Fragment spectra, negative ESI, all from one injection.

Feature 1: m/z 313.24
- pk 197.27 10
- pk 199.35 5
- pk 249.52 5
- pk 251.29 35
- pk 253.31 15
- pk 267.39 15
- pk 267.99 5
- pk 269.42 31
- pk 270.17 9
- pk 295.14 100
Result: Tentative composition C18H33O4-. The call may need more than this one scan. RT = 5341 s Energy setting: 35.

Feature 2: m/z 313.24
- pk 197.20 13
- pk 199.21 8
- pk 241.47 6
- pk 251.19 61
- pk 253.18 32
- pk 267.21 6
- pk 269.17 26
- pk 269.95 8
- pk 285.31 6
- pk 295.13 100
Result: Tentative composition C18H33O4-. The call may need more than this one scan. RT = 5396 s Energy setting: 35.

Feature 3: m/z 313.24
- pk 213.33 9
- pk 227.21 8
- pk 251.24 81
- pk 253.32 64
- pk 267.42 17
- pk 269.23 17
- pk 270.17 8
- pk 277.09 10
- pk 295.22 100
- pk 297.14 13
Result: Tentative composition C18H33O4-. A better scan would help confirm this. The spectrum may be mixed. RT = 5402 s Energy setting: 35.

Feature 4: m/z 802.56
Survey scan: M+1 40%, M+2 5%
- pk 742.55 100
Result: Tentative composition C43H81NO10P-. The call may need more than this one scan. RT = 5409 s Energy setting: 35.

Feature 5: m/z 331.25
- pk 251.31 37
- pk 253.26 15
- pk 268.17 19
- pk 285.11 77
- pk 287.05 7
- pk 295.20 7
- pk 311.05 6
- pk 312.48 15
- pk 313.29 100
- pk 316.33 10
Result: Tentative composition C18H35O5-. Another ion of the same compound would help confirm this. RT = 5412 s Energy setting: 35.

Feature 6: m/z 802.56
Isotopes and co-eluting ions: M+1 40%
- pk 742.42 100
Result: Tentative composition C43H81NO10P-. The call may need more than this one scan. RT = 5414 s Energy setting: 35.

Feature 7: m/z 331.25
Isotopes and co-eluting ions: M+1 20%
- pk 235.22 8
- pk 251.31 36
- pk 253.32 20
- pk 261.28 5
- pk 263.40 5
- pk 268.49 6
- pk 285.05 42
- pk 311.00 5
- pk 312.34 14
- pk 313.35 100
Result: Tentative composition C18H35O5-. Another ion of the same compound would help confirm this. RT = 5414 s Energy setting: 35.

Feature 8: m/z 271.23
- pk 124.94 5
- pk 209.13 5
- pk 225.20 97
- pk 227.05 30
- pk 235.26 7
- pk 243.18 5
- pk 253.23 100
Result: Tentative composition C16H31O3-. A better scan would help confirm this. RT = 5417 s Energy setting: 35.

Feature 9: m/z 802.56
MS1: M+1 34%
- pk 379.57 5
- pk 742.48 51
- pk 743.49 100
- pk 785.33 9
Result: Tentative composition C43H81NO10P-. The call may need more than this one scan. RT = 5421 s Energy setting: 35.

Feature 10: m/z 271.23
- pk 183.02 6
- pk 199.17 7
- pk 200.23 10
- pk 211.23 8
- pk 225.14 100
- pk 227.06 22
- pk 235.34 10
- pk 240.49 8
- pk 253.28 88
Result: Tentative composition C16H31O3-. A better scan would help confirm this. The spectrum may be mixed. RT = 5424 s Energy setting: 35.

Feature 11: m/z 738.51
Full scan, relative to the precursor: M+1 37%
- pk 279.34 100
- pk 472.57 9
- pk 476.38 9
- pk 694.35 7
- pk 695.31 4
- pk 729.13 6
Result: Tentative composition C41H73NO8P-. A better scan would help confirm this. RT = 5426 s Energy setting: 35.

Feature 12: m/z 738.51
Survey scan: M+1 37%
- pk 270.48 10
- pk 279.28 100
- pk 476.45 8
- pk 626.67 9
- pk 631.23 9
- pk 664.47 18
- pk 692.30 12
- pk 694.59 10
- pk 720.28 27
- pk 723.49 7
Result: Tentative composition C41H73NO8P-. A better scan would help confirm this. RT = 5429 s Energy setting: 35.

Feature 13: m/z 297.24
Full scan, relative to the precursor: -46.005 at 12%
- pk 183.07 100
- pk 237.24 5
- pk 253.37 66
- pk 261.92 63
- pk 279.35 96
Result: Tentative composition C18H33O3-. A better scan would help confirm this. RT = 5433 s Energy setting: 35.

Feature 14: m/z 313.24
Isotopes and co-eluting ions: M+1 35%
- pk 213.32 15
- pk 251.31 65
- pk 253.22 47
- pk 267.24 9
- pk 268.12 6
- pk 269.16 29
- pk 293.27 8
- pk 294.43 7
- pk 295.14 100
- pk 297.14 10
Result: Tentative composition C18H33O4-. A better scan would help confirm this. RT = 5434 s Energy setting: 35.

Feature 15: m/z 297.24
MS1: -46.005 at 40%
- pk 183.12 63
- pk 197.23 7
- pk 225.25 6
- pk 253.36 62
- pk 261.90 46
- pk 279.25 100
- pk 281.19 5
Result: Tentative composition C18H33O3-. A better scan would help confirm this. RT = 5440 s Energy setting: 35.

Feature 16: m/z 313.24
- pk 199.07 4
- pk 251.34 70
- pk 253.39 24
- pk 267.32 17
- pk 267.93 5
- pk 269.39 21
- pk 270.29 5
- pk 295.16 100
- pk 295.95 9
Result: Tentative composition C18H33O4-. The call may need more than this one scan. RT = 5456 s Energy setting: 35.

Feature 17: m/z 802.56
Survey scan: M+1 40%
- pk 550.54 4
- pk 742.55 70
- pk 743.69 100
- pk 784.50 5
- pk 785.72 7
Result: Tentative composition C43H81NO10P-. The call may need more than this one scan. RT = 5495 s Energy setting: 35.

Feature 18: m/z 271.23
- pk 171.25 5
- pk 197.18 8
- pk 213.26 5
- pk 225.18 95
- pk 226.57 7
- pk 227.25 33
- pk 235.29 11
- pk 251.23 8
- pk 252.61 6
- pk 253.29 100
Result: Tentative composition C16H31O3-. The call may need more than this one scan. RT = 5498 s Energy setting: 35.

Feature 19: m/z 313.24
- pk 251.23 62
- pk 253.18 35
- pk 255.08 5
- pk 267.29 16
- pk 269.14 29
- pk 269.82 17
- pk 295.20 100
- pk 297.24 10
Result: Tentative composition C18H33O4-. A better scan would help confirm this. RT = 5519 s Energy setting: 35.

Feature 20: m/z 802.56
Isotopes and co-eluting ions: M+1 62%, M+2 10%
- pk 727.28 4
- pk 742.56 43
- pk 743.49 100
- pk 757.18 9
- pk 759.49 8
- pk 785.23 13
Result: Tentative composition C43H81NO10P-. The call may need more than this one scan. RT = 5527 s Energy setting: 35.

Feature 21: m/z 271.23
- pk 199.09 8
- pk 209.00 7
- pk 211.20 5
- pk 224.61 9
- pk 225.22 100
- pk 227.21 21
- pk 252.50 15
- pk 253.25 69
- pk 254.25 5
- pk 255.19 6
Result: Tentative composition C16H31O3-. A better scan would help confirm this. RT = 5530 s Energy setting: 35.

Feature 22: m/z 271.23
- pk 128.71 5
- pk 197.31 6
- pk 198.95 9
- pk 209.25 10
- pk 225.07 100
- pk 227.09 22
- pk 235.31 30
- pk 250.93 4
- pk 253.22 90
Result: Tentative composition C16H31O3-. The call may need more than this one scan. RT = 5533 s Energy setting: 35.

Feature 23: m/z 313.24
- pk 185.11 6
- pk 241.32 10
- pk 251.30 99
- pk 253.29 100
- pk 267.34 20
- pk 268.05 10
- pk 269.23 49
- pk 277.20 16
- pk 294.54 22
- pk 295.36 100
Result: Tentative composition C18H33O4-. A better scan would help confirm this. RT = 5550 s Energy setting: 35.

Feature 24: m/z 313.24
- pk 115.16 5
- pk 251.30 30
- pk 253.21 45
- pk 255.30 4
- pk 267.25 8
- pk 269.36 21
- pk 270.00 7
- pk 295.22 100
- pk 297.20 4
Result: Tentative composition C18H33O4-. A better scan would help confirm this. RT = 5553 s Energy setting: 35.

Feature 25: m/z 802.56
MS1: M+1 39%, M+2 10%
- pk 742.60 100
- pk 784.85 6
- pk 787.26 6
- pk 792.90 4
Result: Tentative composition C43H81NO10P-. The call may need more than this one scan. RT = 5555 s Energy setting: 35.

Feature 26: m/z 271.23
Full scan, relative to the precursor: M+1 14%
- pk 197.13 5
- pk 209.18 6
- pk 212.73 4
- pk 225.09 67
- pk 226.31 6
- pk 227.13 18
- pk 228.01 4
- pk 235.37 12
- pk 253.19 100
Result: Tentative composition C16H31O3-. A better scan would help confirm this. RT = 5563 s Energy setting: 35.

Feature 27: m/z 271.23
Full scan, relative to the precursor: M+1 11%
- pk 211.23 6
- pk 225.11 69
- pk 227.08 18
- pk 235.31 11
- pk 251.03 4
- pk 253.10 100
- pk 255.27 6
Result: Tentative composition C16H31O3-. A better scan would help confirm this. RT = 5566 s Energy setting: 35.

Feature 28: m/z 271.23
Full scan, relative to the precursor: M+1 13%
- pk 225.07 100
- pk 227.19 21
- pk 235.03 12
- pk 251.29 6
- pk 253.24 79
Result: Tentative composition C16H31O3-. A better scan would help confirm this. RT = 5599 s Energy setting: 35.

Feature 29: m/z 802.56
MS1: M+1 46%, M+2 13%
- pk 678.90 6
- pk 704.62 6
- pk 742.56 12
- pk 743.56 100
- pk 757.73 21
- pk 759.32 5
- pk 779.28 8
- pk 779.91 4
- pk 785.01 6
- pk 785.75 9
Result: Tentative composition C43H81NO10P-. The call may need more than this one scan. RT = 5600 s Energy setting: 35.

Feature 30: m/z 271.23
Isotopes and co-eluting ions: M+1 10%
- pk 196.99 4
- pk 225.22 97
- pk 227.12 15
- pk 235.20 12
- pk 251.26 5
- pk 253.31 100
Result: Ion formula C16H31O3-; adduct and structure open. A better scan would help confirm this. RT = 5602 s Energy setting: 35.

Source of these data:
Instrument: LTQ-FT (Thermo Fisher Scientific)
This injection: blank or medium control
Study: LC-MS analysis of parsley
